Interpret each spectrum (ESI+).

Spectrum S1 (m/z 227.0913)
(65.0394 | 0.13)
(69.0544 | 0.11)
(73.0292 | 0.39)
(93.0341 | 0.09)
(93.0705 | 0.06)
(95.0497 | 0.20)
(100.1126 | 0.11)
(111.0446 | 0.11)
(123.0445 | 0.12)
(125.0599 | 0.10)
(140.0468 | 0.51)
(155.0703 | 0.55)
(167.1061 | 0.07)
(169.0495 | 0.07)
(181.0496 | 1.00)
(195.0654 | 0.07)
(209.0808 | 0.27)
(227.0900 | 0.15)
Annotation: Neutral losses: H2O to 209.0808, C2H6O to 181.0496, C5H8O4 to 95.0497, C6H10O5 to 65.0394. Tentatively COc1cc(C(=O)CCO)cc(OC)c1O (C11H14O5, [M+H]+). Class: Organooxygen compounds. Confidence 0.66. Energy setting: 27.5.
Structure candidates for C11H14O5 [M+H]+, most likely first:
  COc1cc(C(=O)CCO)cc(OC)c1O (0.66)
  none of these (0.34)

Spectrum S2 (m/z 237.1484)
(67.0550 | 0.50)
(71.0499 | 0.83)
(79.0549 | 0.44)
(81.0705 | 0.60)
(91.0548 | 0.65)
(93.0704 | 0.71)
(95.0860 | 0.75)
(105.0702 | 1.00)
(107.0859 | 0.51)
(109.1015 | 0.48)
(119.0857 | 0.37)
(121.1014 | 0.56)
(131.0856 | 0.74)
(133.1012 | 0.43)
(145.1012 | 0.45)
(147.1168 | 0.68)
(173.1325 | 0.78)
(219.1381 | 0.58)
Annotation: Neutral losses: H2O to 219.1381, CH2O2 + H2O to 173.1325. Likely formula C14H20O3 ([M+H]+, ion C14H21O3+). Confidence 0.82. Energy setting: 27.5.

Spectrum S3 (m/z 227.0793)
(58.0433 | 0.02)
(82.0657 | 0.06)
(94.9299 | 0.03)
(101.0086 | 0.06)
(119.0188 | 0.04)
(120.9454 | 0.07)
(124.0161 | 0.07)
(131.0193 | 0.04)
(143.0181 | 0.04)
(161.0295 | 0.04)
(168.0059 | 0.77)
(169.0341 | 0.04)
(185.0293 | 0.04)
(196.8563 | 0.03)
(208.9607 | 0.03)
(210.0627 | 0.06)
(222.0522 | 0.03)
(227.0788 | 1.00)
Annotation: Neutral losses: C3H9N to 168.0059. Small ions: 82.0657 C5H8N+. No formula scored well. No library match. Energy setting: 27.5.

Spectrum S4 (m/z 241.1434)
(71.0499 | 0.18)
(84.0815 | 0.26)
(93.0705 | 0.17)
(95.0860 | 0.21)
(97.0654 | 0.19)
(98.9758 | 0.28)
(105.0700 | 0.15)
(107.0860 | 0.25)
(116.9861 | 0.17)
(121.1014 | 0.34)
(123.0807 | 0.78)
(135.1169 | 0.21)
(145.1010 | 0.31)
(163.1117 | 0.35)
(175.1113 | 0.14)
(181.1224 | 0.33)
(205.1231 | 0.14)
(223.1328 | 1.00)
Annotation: Neutral losses: H2O to 223.1328, 2 H2O to 205.1231, C2H4O2 to 181.1224, C6H10O4 to 95.0860. Small ions: 163.1117 C11H15O+, 135.1169 C10H15+, 123.0807 C8H11O+, 121.1014 C9H13+, 107.0860 C8H11+, 97.0654 C6H9O+, 95.0860 C7H11+, 93.0705 C7H9+. No formula scored well. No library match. Energy setting: 27.5.

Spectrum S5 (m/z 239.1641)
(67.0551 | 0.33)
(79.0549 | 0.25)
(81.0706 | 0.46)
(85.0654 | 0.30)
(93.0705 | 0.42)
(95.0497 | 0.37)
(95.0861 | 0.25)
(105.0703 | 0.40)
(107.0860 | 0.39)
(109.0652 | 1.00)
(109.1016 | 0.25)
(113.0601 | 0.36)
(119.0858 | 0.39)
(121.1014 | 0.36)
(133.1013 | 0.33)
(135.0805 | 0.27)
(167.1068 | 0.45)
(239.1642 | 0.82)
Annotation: Likely formula C14H22O3 ([M+H]+, ion C14H23O3+). Confidence 0.83. Energy setting: 27.5.

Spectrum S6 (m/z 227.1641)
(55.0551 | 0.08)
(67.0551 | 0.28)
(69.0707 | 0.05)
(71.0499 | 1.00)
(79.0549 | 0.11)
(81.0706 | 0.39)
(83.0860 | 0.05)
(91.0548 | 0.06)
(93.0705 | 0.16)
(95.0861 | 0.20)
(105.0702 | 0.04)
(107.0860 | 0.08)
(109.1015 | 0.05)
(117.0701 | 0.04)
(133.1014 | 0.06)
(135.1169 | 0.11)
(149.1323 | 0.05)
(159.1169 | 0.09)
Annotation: Tentatively the lipid FA 12:2;O methyl ester (C13H22O3, [M+H]+). Confidence 0.59. Energy setting: 27.5.

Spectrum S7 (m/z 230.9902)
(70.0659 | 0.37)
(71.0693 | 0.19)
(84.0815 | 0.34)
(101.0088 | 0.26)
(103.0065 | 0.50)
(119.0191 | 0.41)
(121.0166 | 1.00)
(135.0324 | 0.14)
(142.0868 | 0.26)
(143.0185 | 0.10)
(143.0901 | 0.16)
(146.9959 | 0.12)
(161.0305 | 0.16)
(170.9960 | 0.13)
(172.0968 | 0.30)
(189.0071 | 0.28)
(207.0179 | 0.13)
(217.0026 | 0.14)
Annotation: No formula scored well. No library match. Energy setting: 27.5.

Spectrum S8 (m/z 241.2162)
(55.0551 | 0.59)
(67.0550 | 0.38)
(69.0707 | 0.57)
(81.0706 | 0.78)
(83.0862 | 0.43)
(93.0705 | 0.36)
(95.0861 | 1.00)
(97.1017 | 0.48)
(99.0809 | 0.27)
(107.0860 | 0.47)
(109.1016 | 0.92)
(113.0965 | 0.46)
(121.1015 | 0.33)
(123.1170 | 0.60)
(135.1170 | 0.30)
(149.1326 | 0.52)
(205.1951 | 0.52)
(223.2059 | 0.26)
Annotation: Neutral losses: H2O to 223.2059, 2 H2O to 205.1951. Likely formula C15H28O2 ([M+H]+, ion C15H29O2+). Confidence 0.85. Energy setting: 27.5.

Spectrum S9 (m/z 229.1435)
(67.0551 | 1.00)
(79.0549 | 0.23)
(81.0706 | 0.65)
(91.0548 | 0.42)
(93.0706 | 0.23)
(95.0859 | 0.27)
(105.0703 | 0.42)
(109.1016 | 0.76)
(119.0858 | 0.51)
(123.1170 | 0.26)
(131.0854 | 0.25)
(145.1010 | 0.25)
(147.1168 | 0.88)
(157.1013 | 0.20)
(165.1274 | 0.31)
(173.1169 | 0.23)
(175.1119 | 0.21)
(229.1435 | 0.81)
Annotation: Neutral losses: 3 H2O to 175.1119, CH2O2 + H2O to 165.1274. Likely the lipid FA 12:2;O2 (C12H20O4, [M+H]+). Confidence 0.79. Energy setting: 27.5.

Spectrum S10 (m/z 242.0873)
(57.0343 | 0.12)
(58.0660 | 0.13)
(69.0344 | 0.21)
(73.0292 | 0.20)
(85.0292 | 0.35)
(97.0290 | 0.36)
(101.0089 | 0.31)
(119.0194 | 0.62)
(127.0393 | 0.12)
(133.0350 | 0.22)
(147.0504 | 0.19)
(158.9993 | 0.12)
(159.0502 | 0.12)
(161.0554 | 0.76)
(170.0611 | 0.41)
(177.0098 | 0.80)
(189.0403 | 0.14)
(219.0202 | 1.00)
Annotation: No formula scored well. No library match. Energy setting: 27.5.

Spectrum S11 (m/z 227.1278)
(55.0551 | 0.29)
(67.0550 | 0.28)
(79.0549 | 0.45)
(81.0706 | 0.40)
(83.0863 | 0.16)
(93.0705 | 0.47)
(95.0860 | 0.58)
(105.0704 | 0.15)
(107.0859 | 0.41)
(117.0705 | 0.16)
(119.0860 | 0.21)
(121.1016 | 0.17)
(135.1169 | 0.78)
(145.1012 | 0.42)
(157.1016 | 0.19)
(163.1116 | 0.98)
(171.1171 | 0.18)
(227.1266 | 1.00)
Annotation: Neutral losses: CH2O2 + H2O to 163.1116, C5H8O4 to 95.0860, C6H10O4 to 81.0706. Small ions: 163.1116 C11H15O+, 135.1169 C10H15+, 121.1016 C9H13+, 119.0860 C9H11+, 107.0859 C8H11+, 105.0704 C8H9+, 95.0860 C7H11+, 93.0705 C7H9+. No formula scored well. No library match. Energy setting: 27.5.

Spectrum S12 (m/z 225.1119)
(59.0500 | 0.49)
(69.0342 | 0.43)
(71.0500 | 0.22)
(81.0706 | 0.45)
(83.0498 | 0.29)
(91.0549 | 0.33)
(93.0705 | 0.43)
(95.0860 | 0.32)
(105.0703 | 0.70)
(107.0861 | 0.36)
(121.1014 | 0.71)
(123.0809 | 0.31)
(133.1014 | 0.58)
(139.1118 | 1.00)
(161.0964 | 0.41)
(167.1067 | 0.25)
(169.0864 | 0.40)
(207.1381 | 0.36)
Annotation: Neutral losses: CH2O2 + H2O to 161.0964, C3H2O3 to 139.1118, C5H8O4 to 93.0705. Likely formula C12H16O4 ([M+H]+, ion C12H17O4+). Confidence 0.86. Energy setting: 27.5.

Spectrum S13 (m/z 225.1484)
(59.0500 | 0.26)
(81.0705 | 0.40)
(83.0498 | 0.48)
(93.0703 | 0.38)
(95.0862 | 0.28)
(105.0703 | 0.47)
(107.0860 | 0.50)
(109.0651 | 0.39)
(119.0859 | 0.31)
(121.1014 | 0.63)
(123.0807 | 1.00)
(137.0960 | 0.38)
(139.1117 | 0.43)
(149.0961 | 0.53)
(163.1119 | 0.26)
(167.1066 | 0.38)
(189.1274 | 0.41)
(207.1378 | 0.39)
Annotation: Neutral losses: H2O to 207.1378, 2 H2O to 189.1274. Likely formula C13H20O3 ([M+H]+, ion C13H21O3+). Confidence 0.82. Energy setting: 27.5.

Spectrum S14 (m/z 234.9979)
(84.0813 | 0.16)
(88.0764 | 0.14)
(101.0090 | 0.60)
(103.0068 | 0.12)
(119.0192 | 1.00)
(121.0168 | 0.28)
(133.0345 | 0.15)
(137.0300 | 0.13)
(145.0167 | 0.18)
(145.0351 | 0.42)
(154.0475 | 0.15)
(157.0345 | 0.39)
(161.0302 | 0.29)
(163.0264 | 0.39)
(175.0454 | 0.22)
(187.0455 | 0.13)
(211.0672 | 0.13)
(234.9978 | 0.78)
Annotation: No formula scored well. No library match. Energy setting: 27.5.

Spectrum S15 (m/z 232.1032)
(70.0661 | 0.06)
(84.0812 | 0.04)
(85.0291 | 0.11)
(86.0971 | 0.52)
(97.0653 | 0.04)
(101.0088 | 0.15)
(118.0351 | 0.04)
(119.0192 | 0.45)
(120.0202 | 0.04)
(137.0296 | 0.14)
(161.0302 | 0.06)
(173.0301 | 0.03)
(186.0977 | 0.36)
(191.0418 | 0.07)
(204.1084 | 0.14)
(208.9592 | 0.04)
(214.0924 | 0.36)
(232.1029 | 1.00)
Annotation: Neutral losses: H2O to 214.0924, CO to 204.1084, CH2O2 to 186.0977. No formula scored well. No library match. Energy setting: 27.5.

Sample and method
Source given for the study: Schisandra chinensis
Acquired on: Q Exactive
Study: Reference metabolome of Schisandra chinensis, several tissues, redundant spectra removed
